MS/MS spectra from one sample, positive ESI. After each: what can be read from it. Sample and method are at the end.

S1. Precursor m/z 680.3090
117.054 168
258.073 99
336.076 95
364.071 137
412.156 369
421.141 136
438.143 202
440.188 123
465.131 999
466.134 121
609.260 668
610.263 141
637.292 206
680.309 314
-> Low-mass fragments fit 117.054 C5H9O3+. Retention 7.3 min.

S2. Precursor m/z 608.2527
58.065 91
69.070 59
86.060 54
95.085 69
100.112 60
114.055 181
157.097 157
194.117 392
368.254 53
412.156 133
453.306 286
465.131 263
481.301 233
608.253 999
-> Low-mass fragments fit 157.097 C7H13N2O2+, 114.055 C5H8NO2+, 100.112 C6H14N+, 95.085 C7H11+, 86.060 C4H8NO+, 69.070 C5H9+, 58.065 C3H8N+. Retention 7.3 min.

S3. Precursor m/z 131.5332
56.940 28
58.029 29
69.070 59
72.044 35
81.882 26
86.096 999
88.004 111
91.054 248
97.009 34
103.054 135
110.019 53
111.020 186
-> Not annotated. Retention 7.3 min.

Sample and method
Organism: Alternaria
Mass spectrometer: Q Exactive
Preparation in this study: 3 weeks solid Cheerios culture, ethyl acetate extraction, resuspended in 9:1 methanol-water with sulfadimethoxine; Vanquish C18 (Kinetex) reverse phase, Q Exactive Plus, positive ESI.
Material: fungal culture extract
Method: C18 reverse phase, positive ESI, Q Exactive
Time: 3 weeks
Extract: ethyl acetate
Data set: Chemical and Genetic Fungal Diversity
MassIVE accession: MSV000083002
